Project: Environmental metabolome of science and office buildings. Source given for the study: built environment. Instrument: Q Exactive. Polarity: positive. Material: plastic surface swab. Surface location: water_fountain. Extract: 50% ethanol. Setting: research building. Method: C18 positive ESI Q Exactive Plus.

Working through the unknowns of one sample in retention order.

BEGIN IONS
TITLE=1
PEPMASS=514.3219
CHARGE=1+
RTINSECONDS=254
87.0440 4 C4H7O2+
89.0597 19 C4H9O2+
97.1012 3
99.0441 3
103.0389 2
107.0855 2
125.0961 5 C8H13O+
133.0858 10 C6H13O3+
177.1121 3
197.1170 2
215.1277 100 C11H19O4+
216.1313 6
259.1539 12 C13H23O5+
303.1803 10
347.2064 5
368.1391 5
479.2856 13 C23H43O10+ (H2O + NH3 lost)
497.2963 2
END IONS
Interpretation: Ion C23H48NO11+, likely [M+NH4]+ of C23H44O11; structure open.

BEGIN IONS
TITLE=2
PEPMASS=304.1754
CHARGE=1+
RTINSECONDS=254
69.0335 3
91.0542 3
95.0855 2
113.0596 100 C6H9O2+
114.0629 3
133.1012 2
137.0597 6 C8H9O2+
147.0443 2
285.1120 3
287.1269 2
END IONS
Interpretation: Tentatively C=C(C)C(=O)OCCOCCOCCOC(=O)C(=C)C or a related isomer (C14H22O6, [M+NH4]+).
Structure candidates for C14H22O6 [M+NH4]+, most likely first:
- C=C(C)C(=O)OCCOCCOCCOC(=O)C(=C)C: 41%
- none of these: 59%

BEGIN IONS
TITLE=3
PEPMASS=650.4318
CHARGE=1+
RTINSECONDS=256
59.0494 10 C3H7O+
73.0283 4
73.0647 3
87.0440 29 C4H7O2+
87.0804 14 C5H11O+
89.0596 100 C4H9O2+
90.0629 5
107.0701 3
117.0909 3
130.0862 3
131.0702 8 C6H11O3+
133.0858 64 C6H13O3+
134.0892 4
175.0964 6 C8H15O4+
177.1120 21 C8H17O4+
221.1382 4 C10H21O5+
547.3323 4
587.3635 2
END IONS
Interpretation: Ion C29H64NO14+, likely [M+NH4]+ of C29H60O14; structure open. Class: Organooxygen compounds.

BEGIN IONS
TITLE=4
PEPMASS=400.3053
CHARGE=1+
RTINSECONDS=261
71.0492 5 C4H7O+
71.0855 5 C5H11+
85.0647 9 C5H9O+
87.0440 9 C4H7O2+
89.0597 7
91.0541 4 C7H7+
97.0648 4 C6H9O+
99.0441 6 C5H7O2+
99.0804 7 C6H11O+
101.0597 7 C5H9O2+
115.0753 6 C6H11O2+
133.0859 5
155.1429 27 C10H19O+
200.2006 5 C12H26NO+
286.2377 5 C16H32NO3+
302.2841 9 C21H36N+ (CH6O5 lost)
330.1095 4
400.3050 100 C22H42NO5+ (precursor)
END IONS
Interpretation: Best ion formula, uncertain: C22H42NO5+.

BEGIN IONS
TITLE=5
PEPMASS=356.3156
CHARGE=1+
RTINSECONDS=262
67.0544 2 C5H7+
71.0491 4 C4H7O+
81.0699 2 C6H9+
83.0854 3 C6H11+
91.0542 5 C7H7+
95.0855 3 C7H11+
109.1010 2 C8H13+
125.0960 2 C8H13O+
137.0598 3 C8H9O2+
155.1430 4 C10H19O+
200.1644 5 C11H22NO2+
200.2007 3 C12H26NO+
203.0704 2
254.2111 6 C15H28NO2+
327.1223 4
339.1211 2
339.1598 3
356.3153 100 C21H42NO3+ (precursor)
END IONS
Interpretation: Best ion formula, uncertain: C21H42NO3+.

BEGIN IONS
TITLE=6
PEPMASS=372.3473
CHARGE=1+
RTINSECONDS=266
55.0545 3 C4H7+
58.0654 3 C3H8N+
69.0699 3 C5H9+
71.0492 6 C4H7O+
81.0699 3 C6H9+
83.0854 6 C6H11+
85.0647 6 C5H9O+
95.0854 4 C7H11+
97.1011 3 C7H13+
99.0805 3 C6H11O+
111.0804 3 C7H11O+
125.0960 3 C8H13O+
155.1429 19 C10H19O+
156.1463 5
171.1382 3 C10H19O2+
200.2007 6 C12H26NO+
216.1958 3 C12H26NO2+
372.3469 100 C22H46NO3+ (precursor)
END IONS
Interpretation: Best ion formula, uncertain: C22H46NO3+.

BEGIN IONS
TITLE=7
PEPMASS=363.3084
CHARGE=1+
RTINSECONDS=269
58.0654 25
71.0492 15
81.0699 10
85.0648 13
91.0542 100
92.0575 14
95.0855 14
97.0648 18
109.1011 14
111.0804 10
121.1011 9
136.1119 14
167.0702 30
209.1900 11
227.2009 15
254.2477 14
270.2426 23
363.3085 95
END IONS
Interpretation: Best ion formula, uncertain: C23H40NO2+. The selected precursor is its M+1 isotope peak.

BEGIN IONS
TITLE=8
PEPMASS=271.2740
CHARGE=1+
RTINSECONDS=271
57.0701 3
69.0699 7 C5H9+
81.0698 7 C6H9+
85.0647 4 C5H9O+
86.0600 100 C4H8NO+
87.0440 19
93.0698 4 C7H9+
95.0855 5 C7H11+
97.1011 5 C7H13+
115.0389 13
121.1010 8 C9H13+
139.1116 19 C9H15O+
165.0698 6
183.0804 8
186.2215 54 C12H28N+ (C4H7NO lost)
187.2249 4
211.0752 9
271.2741 60 C16H35N2O+ (precursor)
END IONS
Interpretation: Best ion formula, uncertain: C16H35N2O+.
Structure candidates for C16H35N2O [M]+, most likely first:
- CCCCCCCCCC[N+](C)(C)CCNC(C)=O (in silico): 11%
- none of these: 89%

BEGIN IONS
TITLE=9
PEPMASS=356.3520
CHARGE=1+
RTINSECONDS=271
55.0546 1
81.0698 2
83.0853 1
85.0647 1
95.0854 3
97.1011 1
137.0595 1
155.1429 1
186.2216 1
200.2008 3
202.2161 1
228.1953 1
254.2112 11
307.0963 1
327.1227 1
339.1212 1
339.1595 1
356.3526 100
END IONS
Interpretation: Best ion formula, uncertain: C22H46NO2+.

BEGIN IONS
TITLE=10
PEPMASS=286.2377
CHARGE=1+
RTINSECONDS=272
57.0701 4
81.0699 3
85.0647 3
87.0440 22 C4H7O2+
95.0854 3
100.0756 52 C5H10NO+
101.0789 3
113.0596 18 C6H9O2+
186.2215 13 C12H28N+
187.2251 2
200.2007 94 C12H26NO+ (C4H6O2 lost)
201.2040 6
269.1165 4
286.2379 100 C16H32NO3+ (precursor)
END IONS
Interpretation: Ion C16H32NO3+, likely [M+H]+ of C16H31NO3; structure open.

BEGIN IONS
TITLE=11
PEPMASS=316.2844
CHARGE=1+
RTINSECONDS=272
69.0700 6 C5H9+
97.0647 4 C6H9O+
101.0597 6 C5H9O2+
111.0440 8 C6H7O2+
128.0705 11 C6H10NO2+
129.0545 5 C6H9O3+
135.1168 11 C10H15+
149.0597 7
150.0630 8
153.1273 16 C10H17O+
160.1331 7 C8H18NO2+
170.1538 20 C10H20NO+
171.1380 4 C10H19O2+
188.1645 14 C10H22NO2+
212.2008 11 C13H26NO+
298.2012 20
299.1279 4
316.2846 100 C18H38NO3+ (precursor)
END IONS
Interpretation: Best ion formula, uncertain: C18H38NO3+.

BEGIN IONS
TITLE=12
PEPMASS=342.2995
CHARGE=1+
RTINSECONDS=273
71.0492 8 C4H7O+
81.0698 4
85.1011 4 C6H13+
95.0855 5 C7H11+
113.0960 5 C7H13O+
155.1428 100 C10H19O+
156.1462 6
158.0809 3
163.0752 3
181.0494 8
188.1644 14 C10H22NO2+
342.3003 54 C20H40NO3+ (precursor)
END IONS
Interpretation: Best ion formula, uncertain: C20H40NO3+.

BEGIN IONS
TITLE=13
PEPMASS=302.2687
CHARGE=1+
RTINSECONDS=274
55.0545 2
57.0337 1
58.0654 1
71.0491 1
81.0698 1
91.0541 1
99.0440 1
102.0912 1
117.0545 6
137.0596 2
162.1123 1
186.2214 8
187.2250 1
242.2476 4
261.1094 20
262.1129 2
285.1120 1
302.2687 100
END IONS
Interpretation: Mass differences fit C2H4O2 to 242.2476. Low-mass fragments fit 162.1123 C7H16NO3+, 117.0545 C5H9O3+, 99.0440 C5H7O2+, 71.0491 C4H7O+, 58.0654 C3H8N+, 57.0337 C3H5O+, 55.0545 C4H7+.

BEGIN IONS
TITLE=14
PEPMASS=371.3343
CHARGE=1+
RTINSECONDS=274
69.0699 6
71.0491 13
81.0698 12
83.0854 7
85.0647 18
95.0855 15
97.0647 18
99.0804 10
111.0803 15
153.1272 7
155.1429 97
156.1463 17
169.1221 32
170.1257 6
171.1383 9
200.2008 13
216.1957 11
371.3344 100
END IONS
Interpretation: Low-mass fragments fit 171.1383 C10H19O2+, 169.1221 C10H17O2+, 155.1429 C10H19O+, 153.1272 C10H17O+, 111.0803 C7H11O+, 99.0804 C6H11O+, 97.0647 C6H9O+, 95.0855 C7H11+, 85.0647 C5H9O+, 83.0854 C6H11+, 81.0698 C6H9+, 71.0491 C4H7O+, 69.0699 C5H9+.

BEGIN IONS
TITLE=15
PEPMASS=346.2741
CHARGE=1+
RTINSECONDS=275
58.0654 11 C3H8N+
71.0491 1 C4H7O+
81.0698 2 C6H9+
83.0856 1 C6H11+
87.0440 6 C4H7O2+
91.0542 27 C7H7+
95.0854 1 C7H11+
97.0647 1 C6H9O+
99.0439 1 C5H7O2+
101.0598 1 C5H9O2+
111.0439 1 C6H7O2+
116.0706 1 C5H10NO2+
125.0959 1 C8H13O+
169.1221 1 C10H17O2+
254.2112 25 C15H28NO2+ (C7H8 lost)
255.2148 2
329.1382 1
346.2720 100 C22H36NO2+ (precursor)
END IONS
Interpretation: Ion C22H36NO2+, likely [M]+ of C22H36NO2; structure open.

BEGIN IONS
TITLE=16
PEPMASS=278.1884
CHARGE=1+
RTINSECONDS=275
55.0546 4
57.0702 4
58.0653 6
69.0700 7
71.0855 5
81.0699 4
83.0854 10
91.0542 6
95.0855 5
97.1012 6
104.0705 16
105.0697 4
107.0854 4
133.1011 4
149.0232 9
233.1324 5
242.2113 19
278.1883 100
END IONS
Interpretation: Mass differences fit HCl to 242.2113. Low-mass fragments fit 133.1011 C10H13+, 107.0854 C8H11+, 105.0697 C8H9+, 104.0705 C4H10NO2+, 97.1012 C7H13+, 95.0855 C7H11+, 91.0542 C7H7+, 83.0854 C6H11+, 81.0699 C6H9+, 71.0855 C5H11+, 69.0700 C5H9+, 58.0653 C3H8N+, 57.0702 C4H9+, 55.0546 C4H7+. Commonly read as 91.0542 (benzyl or tropylium), though other structures fit.

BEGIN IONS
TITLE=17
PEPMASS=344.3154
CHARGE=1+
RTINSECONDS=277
61.0399 2
71.0492 2 C4H7O+
81.0699 2 C6H9+
95.0855 3 C7H11+
97.0647 3 C6H9O+
137.0596 2
141.0545 4
141.0910 2 C8H13O2+
158.0809 3
158.1173 2 C8H16NO2+
163.0750 3
186.2214 3 C12H28N+
188.1647 3 C10H22NO2+
191.0703 3
291.1948 3
309.2052 3
313.1064 5
344.3156 100 C20H42NO3+ (precursor)
END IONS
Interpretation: Best ion formula, uncertain: C20H42NO3+. This scan alone may not settle the call.

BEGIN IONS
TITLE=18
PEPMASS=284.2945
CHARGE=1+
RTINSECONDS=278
67.0543 2 C5H7+
69.0700 4 C5H9+
81.0699 3 C6H9+
83.0855 4 C6H11+
85.0648 2 C5H9O+
95.0855 4 C7H11+
97.0284 2
97.0648 2 C6H9O+
100.0757 5 C5H10NO+
109.1012 2 C8H13+
111.0804 3 C7H11O+
125.0962 2 C8H13O+
129.0908 2
183.1743 3 C12H23O+
200.2011 3 C12H26NO+ (C6H12 lost)
207.1381 2
253.0861 5
284.2942 100 C18H38NO+ (precursor)
END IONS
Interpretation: Best ion formula, uncertain: C18H38NO+.

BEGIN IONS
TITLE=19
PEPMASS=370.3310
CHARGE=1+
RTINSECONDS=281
57.0701 3 C4H9+
69.0699 3 C5H9+
71.0491 5 C4H7O+
71.0855 2 C5H11+
81.0699 3 C6H9+
85.0647 10 C5H9O+
95.0855 3 C7H11+
97.0648 2 C6H9O+
99.0804 3 C6H11O+
153.1272 4 C10H17O+
155.1429 37 C10H19O+
156.1463 5
169.1221 8 C10H17O2+
170.1256 7
171.1382 9 C10H19O2+
200.2009 6 C12H26NO+
216.1957 4 C12H26NO2+
370.3314 100 C22H44NO3+ (precursor)
END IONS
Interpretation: Best ion formula, uncertain: C22H44NO3+.

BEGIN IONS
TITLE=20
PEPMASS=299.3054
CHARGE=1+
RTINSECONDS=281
69.0700 3 C5H9+
71.0855 3 C5H11+
72.0808 3 C4H10N+
81.0699 2 C6H9+
85.0647 2 C5H9O+
95.0856 2 C7H11+
97.0648 6 C6H9O+
114.0913 30 C6H12NO+
115.0754 11
186.2216 11 C12H28N+
188.1646 3
199.1477 2
200.2008 3 C12H26NO+ (C6H13N lost)
245.1538 2
263.1639 3
281.1171 2
281.1531 2
299.3055 100 C18H39N2O+ (precursor)
END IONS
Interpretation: Best ion formula, uncertain: C18H39N2O+.
Structure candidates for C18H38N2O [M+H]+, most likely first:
- 6-amino-N-dodecylhexanamide, CCCCCCCCCCCCNC(=O)CCCCCN: 15%
- octadecanehydrazide, CCCCCCCCCCCCCCCCCC(=O)NN: 4%
- none of these: 81%

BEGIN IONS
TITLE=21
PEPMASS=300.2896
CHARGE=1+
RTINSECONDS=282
58.0654 1 C3H8N+
69.0700 2 C5H9+
85.0648 1 C5H9O+
95.0854 1 C7H11+
97.0648 4 C6H9O+
114.0913 6 C6H12NO+
115.0753 8 C6H11O2+
125.0960 1 C8H13O+
127.1117 3 C8H15O+
158.1902 2 C10H24N+
181.0646 1
186.2216 4 C12H28N+
188.1644 2 C10H22NO2+
200.2013 2 C12H26NO+
213.0909 1
241.0858 2
283.1322 4
300.2883 100 C18H38NO2+ (precursor)
END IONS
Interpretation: Ion C18H38NO2+, likely [M+H]+ of C18H37NO2; structure open.
Structure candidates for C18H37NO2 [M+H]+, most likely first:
- 6-(dodecylamino)hexanoic acid, CCCCCCCCCCCCNCCCCCC(=O)O: 30%
- CCCCCCCCCCNCCCCCCCC(=O)O (in silico): 4%
- none of these: 66%

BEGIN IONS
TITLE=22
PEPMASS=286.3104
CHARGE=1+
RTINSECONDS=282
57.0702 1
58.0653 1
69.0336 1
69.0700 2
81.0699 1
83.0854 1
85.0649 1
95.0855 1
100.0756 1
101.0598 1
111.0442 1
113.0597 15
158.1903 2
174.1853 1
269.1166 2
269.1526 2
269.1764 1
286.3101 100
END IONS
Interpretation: Ion C18H40NO+, likely [M]+ of C18H40NO; structure open.

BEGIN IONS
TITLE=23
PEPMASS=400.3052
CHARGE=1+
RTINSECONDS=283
71.0492 9 C4H7O+
81.0698 6 C6H9+
83.0854 4 C6H11+
85.0284 9 C4H5O2+
85.0648 5 C5H9O+
85.1012 4 C6H13+
91.0542 7 C7H7+
95.0855 7 C7H11+
99.0804 5 C6H11O+
113.0960 4 C7H13O+
155.1429 100 C10H19O+
156.1464 6
200.2007 5 C12H26NO+
201.1120 6 C10H17O4+
246.1700 10 C12H24NO4+
302.2841 45 C21H36N+ (CH6O5 lost)
303.2872 8
400.3043 67 C22H42NO5+ (precursor)
END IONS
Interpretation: Best ion formula, uncertain: C22H42NO5+.

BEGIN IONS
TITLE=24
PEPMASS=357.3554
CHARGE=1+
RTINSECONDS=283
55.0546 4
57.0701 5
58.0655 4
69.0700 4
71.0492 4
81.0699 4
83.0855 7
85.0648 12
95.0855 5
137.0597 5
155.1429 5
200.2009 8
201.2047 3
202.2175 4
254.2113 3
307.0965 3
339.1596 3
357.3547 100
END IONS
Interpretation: Low-mass fragments fit 155.1429 C10H19O+, 95.0855 C7H11+, 85.0648 C5H9O+, 83.0855 C6H11+, 81.0699 C6H9+, 71.0492 C4H7O+, 69.0700 C5H9+, 58.0655 C3H8N+, 57.0701 C4H9+, 55.0546 C4H7+.

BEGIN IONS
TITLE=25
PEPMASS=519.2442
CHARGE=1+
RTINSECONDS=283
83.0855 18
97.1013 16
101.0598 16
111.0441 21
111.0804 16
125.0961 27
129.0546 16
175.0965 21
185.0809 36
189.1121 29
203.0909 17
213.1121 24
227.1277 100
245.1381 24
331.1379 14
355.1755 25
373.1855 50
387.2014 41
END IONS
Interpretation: Mass differences fit C5H8O4 to 387.2014, C6H10O4 to 373.1855. Formula candidates: C24H39O12+ (100% of fragment height). If right, neutral C24H38O12, [M+H]+. Assuming C24H39O12+: peaks explained: 387.2014 C19H31O8+, 373.1855 C18H29O8+, 355.1755 C18H27O7+, 331.1379 C15H23O8+, 245.1381 C12H21O5+, 227.1277 C12H19O4+, 213.1121 C11H17O4+, 203.0909 C9H15O5+, 189.1121 C9H17O4+, 185.0809 C9H13O4+, 175.0965 C8H15O4+, 129.0546 C6H9O3+, 125.0961 C8H13O+, 111.0804 C7H11O+, 111.0441 C6H7O2+, 101.0598 C5H9O2+, 97.1013 C7H13+, 83.0855 C6H11+.
